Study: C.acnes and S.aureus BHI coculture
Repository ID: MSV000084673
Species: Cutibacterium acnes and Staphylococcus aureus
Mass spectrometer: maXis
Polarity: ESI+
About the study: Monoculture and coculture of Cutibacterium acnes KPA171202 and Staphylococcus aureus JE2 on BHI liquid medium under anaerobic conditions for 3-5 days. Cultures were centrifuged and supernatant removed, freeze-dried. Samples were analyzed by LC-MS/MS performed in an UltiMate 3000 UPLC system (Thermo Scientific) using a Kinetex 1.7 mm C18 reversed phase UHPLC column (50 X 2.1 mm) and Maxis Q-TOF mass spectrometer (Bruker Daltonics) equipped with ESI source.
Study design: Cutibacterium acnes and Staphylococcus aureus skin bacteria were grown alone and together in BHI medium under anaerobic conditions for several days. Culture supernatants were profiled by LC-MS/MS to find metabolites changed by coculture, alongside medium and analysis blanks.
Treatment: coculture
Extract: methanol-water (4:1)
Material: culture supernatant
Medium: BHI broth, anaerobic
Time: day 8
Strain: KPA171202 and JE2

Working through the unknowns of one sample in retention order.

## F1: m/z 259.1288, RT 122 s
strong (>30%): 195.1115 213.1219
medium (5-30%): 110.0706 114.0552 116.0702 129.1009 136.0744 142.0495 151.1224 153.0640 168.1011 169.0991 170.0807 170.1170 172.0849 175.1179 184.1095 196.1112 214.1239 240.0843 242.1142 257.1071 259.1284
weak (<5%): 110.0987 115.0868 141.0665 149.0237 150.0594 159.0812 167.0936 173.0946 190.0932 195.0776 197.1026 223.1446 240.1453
Ion formula probably C11H19N2O5+.
Peak formulas, by exact mass: 259.1284: C11H19N2O5+ precursor; 213.1219: C10H17N2O3+; 195.1115: C10H15N2O2+; 170.1170: C9H16NO2+; 170.0807: C8H12NO3+; 168.1011: C9H14NO2+; 151.1224: C9H15N2+; 142.0495: C6H8NO3+; 136.0744: C8H10NO+; 129.1009: C6H13N2O+; 116.0702: C5H10NO2+; 115.0868: C5H11N2O+; 114.0552: C5H8NO2+

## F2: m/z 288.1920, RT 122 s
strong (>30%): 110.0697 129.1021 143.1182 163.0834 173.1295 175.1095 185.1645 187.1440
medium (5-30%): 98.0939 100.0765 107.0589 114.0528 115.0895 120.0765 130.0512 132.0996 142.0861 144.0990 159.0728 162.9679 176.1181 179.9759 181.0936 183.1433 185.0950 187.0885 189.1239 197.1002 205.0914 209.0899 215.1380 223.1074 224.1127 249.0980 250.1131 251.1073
Low-mass fragments fit 142.0861 C7H12NO2+, 129.1021 C6H13N2O+.

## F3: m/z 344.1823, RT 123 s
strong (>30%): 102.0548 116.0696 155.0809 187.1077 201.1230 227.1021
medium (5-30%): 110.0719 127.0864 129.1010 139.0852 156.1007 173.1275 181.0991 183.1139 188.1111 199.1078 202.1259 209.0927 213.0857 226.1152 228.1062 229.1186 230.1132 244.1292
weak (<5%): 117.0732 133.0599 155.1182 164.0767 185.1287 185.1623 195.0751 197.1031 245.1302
Ion formula probably C15H26N3O6+.
Peak formulas, by exact mass: 230.1132: C9H16N3O4+; 227.1021: C10H15N2O4+; 213.0857: C9H13N2O4+; 201.1230: C9H17N2O3+; 199.1078: C9H15N2O3+; 187.1077: C8H15N2O3+; 173.1275: C8H17N2O2+; 156.1007: C8H14NO2+; 155.0809: C7H11N2O2+; 139.0852: C7H11N2O+; 129.1010: C6H13N2O+; 127.0864: C6H11N2O+; 116.0696: C5H10NO2+; 102.0548: C4H8NO2+

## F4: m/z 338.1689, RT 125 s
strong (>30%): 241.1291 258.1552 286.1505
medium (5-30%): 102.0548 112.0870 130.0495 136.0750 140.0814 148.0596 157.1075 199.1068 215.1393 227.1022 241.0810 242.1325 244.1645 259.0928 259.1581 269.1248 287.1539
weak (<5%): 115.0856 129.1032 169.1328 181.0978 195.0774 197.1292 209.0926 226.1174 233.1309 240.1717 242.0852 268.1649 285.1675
Low-mass fragments fit 157.1075 C6H13N4O+, 140.0814 C6H10N3O+, 136.0750 C8H10NO+, 130.0495 C5H8NO3+, 102.0548 C4H8NO2+.

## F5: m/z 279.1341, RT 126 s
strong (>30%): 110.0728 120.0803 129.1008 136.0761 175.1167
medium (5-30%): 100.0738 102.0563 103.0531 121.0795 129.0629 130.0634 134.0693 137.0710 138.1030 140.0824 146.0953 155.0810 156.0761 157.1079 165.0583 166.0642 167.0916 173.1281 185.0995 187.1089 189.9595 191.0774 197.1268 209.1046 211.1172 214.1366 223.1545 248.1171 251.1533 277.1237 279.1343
Low-mass fragments fit 157.1079 C6H13N4O+, 156.0761 C6H10N3O2+, 155.0810 C7H11N2O2+, 146.0953 C10H12N+, 137.0710 C7H9N2O+, 120.0803 C8H10N+, 103.0531 C8H7+.

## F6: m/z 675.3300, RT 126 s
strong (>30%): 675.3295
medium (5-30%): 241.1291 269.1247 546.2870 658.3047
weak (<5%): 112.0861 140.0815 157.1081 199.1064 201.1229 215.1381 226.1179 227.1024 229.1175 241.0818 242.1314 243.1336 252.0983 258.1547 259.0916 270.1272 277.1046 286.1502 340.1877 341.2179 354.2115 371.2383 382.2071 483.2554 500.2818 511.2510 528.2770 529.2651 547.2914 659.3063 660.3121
C27H47N8O12+; most likely C27H46N8O12 as [M+H]+. No structure assigned.
Ranked candidates for C27H46N8O12 [M+H]+: CC(C)CC(NC(=O)C(CCC(=O)O)NC(=O)C(N)CCCN=C(N)N)C(=O)NC(CCC(=O)O)C(=O)NC(CCC(=O)O)C(=O)O 16%; CCC(C)C(NC(=O)C(CCC(=O)O)NC(=O)C(N)CCCNC(=N)N)C(=O)NC(CCC(=O)O)C(=O)NC(CCC(=O)O)C(=O)O (in silico) 5%; something else 79%
Peak formulas, by exact mass: 675.3295: C27H47N8O12+ precursor; 286.1502: C11H20N5O4+; 269.1247: C12H13N8+; 258.1547: C10H20N5O3+; 252.0983: C12H10N7+; 241.1291: C10H17N4O3+; 229.1175: C10H17N2O4+; 226.1179: C10H16N3O3+; 215.1381: C10H19N2O3+; 201.1229: C9H17N2O3+; 199.1064: C9H15N2O3+; 157.1081: C6H13N4O+; 140.0815: C6H10N3O+; 112.0861: C5H10N3+

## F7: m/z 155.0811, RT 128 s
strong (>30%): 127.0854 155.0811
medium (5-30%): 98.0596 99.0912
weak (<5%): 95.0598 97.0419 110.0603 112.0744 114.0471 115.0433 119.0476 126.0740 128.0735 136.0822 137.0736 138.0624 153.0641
[M+H]+ of C7H10N2O2; probably Cyclo-prolylglycine, O=C1NCC(=O)N2CCCC12 or a near isomer. Class: Carboxylic acids and derivatives.
Ranked candidates for C7H10N2O2 [M+H]+: Cyclo-prolylglycine, O=C1NCC(=O)N2CCCC12 84%; 1-prop-2-enylpiperazine-2,5-dione, C=CCN1CC(=O)NCC1=O 4%; something else 12%
Peak formulas, by exact mass: 155.0811: C7H11N2O2+ precursor; 127.0854: C6H11N2O+; 112.0744: C6H10NO+; 110.0603: C6H8NO+; 99.0912: C5H11N2+; 98.0596: C5H8NO+; 95.0598: C5H7N2+

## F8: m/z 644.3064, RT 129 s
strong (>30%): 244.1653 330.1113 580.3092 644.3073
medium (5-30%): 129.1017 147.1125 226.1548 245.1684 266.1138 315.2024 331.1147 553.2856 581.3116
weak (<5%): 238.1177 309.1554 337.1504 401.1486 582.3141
Ion formula probably C27H46N7O9S+.
Peak formulas, by exact mass: 644.3073: C27H46N7O9S+ precursor; 266.1138: C13H12N7+; 244.1653: C11H22N3O3+; 238.1177: C11H16N3O3+; 226.1548: C11H20N3O2+; 147.1125: C6H15N2O2+; 129.1017: C6H13N2O+

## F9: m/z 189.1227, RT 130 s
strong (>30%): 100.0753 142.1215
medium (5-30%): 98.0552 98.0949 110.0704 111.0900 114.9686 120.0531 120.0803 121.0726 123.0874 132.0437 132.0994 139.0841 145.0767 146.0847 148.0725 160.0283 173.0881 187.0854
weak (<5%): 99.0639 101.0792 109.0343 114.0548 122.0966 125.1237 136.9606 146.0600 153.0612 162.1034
Ion formula probably C8H17N2O3+.

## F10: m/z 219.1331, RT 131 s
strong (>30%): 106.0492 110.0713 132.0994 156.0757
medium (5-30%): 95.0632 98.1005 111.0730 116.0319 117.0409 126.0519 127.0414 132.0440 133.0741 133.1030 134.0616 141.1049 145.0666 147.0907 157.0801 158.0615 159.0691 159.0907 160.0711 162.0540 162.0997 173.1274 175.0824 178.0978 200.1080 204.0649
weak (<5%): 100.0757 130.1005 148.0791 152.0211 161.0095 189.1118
Composition C9H19N2O4+; not identified further. Class: Carboxylic acids and derivatives. A better scan would help confirm this.
Peak formulas, by exact mass: 173.1274: C8H17N2O2+; 147.0907: C9H11N2+; 106.0492: C3H8NO3+; 100.0757: C5H10NO+

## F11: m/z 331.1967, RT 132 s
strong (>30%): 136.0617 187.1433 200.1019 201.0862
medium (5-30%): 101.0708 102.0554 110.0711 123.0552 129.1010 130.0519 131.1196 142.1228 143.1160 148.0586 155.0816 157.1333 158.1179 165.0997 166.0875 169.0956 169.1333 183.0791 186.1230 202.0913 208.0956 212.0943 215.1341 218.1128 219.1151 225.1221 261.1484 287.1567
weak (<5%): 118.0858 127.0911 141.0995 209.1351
C14H27N4O5+; most likely C14H26N4O5 as [M+H]+. No structure assigned.
Peak formulas, by exact mass: 225.1221: C11H17N2O3+; 218.1128: C8H16N3O4+; 208.0956: C11H14NO3+; 201.0862: C8H13N2O4+; 200.1019: C8H14N3O3+; 187.1433: C9H19N2O2+; 186.1230: C8H16N3O2+; 169.1333: C9H17N2O+; 169.0956: C8H13N2O2+; 157.1333: C8H17N2O+; 155.0816: C7H11N2O2+; 142.1228: C8H16NO+; 136.0617: C7H8N2O+•; 129.1010: C6H13N2O+; 123.0552: C6H7N2O+; 118.0858: C5H12NO2+; 110.0711: C5H8N3+; 102.0554: C4H8NO2+; 101.0708: C4H9N2O+

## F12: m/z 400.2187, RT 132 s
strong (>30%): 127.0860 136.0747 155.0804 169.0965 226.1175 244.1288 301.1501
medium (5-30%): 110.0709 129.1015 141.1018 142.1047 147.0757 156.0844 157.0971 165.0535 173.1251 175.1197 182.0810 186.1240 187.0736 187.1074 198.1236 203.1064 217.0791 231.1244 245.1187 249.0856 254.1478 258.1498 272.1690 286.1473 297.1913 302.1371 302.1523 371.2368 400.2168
Ion formula probably C17H30N5O6+.
Ranked candidates for C17H29N5O6 [M+H]+: CC(NC(=O)C1CCCN1C(=O)CNC(=O)C(N)C(C)C)C(=O)NCC(=O)O (in silico) 17%; something else 83%
Peak formulas, by exact mass: 400.2168: C17H30N5O6+ precursor; 301.1501: C12H21N4O5+; 297.1913: C14H25N4O3+; 254.1478: C12H20N3O3+; 244.1288: C10H18N3O4+; 226.1175: C10H16N3O3+; 203.1064: C13H15O2+; 198.1236: C9H16N3O2+; 187.1074: C8H15N2O3+; 187.0736: C12H11O2+; 182.0810: C9H12NO3+; 169.0965: C8H13N2O2+; 165.0535: C9H9O3+; 157.0971: C7H13N2O2+; 155.0804: C7H11N2O2+; 147.0757: C5H11N2O3+; 141.1018: C7H13N2O+; 136.0747: C8H10NO+; 129.1015: C6H13N2O+; 127.0860: C6H11N2O+; 110.0709: C5H8N3+

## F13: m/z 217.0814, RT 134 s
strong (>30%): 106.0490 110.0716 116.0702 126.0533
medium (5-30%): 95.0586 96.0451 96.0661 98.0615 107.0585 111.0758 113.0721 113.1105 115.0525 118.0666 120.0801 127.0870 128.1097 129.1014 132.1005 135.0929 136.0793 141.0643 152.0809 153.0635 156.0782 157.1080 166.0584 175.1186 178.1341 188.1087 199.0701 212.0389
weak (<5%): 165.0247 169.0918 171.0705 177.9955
C8H13N2O5+; most likely C8H12N2O5 as [M+H]+. No structure assigned. Class: Carboxylic acids and derivatives.
Ranked candidates: O=C1CCC(C(=O)NC(CO)C(=O)O)N1 as [M+H]+ 20%; H-glu-ser-oh, NC(CCC(=O)O)C(=O)NC(CO)C(=O)O as [M+H-H2O]+ 4%; something else 76%
Peak formulas, by exact mass: 199.0701: C8H11N2O4+; 141.0643: C6H9N2O2+; 129.1014: C6H13N2O+; 116.0702: C5H10NO2+; 106.0490: C3H8NO3+

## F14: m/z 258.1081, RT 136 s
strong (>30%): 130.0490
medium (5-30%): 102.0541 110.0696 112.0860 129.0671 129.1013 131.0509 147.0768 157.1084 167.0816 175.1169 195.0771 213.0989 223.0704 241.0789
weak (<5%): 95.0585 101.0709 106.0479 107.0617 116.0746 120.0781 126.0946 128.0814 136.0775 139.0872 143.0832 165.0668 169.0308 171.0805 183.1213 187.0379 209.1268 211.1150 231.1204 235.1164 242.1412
Composition C10H16N3O5+; not identified further.
Ranked candidates for C10H17N3O6 [M+H-H2O]+: gamma-Glutamylglutamine, NC(=O)CCC(NC(=O)CCC(N)C(=O)O)C(=O)O 30%; Glu-Gln, NC(=O)CCC(NC(=O)C(N)CCC(=O)O)C(=O)O 4%; something else 66%
Peak formulas, by exact mass: 223.0704: C10H11N2O4+; 167.0816: C8H11N2O2+; 130.0490: C5H8NO3+; 129.1013: C6H13N2O+; 128.0814: C5H10N3O+; 112.0860: C5H10N3+; 102.0541: C4H8NO2+; 101.0709: C4H9N2O+

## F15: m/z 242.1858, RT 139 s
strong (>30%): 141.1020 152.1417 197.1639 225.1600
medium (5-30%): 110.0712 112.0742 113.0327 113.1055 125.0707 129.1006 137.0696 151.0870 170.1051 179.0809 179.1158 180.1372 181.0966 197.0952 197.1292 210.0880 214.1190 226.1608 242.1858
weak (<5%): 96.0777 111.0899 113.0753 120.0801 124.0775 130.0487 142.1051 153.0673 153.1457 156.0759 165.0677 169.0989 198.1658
Neutral losses: CH3NO to 197.1639. Low-mass fragments fit 141.1020 C7H13N2O+, 125.0707 C6H9N2O+.

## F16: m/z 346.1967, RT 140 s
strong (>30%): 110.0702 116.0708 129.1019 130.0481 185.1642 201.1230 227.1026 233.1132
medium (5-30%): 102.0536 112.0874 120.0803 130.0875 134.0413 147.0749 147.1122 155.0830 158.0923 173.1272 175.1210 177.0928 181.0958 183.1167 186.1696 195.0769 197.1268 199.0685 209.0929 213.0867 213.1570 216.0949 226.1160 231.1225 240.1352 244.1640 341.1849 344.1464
Ion formula probably C15H28N3O6+.
Ranked candidates for C15H27N3O6 [M+H]+: Leu-Val-Asp, CC(C)CC(N)C(=O)NC(C(=O)NC(CC(=O)O)C(=O)O)C(C)C 5%; Ile-Val-Asp, CCC(C)C(N)C(=O)NC(C(=O)NC(CC(=O)O)C(=O)O)C(C)C 5%; Asp-Ile-Val, CCC(C)C(NC(=O)C(N)CC(=O)O)C(=O)NC(C(=O)O)C(C)C 4%; something else 86%
Peak formulas, by exact mass: 244.1640: C11H22N3O3+; 240.1352: C13H20O4+•; 231.1225: C11H19O5+; 227.1026: C10H15N2O4+; 213.0867: C9H13N2O4+; 201.1230: C9H17N2O3+; 197.1268: C10H17N2O2+; 185.1642: C10H21N2O+; 183.1167: C14H15+; 181.0958: C9H13N2O2+; 173.1272: C8H17N2O2+; 158.0923: C6H12N3O2+; 147.1122: C6H15N2O2+; 147.0749: C5H11N2O3+; 129.1019: C6H13N2O+; 120.0803: C8H10N+; 116.0708: C5H10NO2+; 110.0702: C5H8N3+; 102.0536: C4H8NO2+
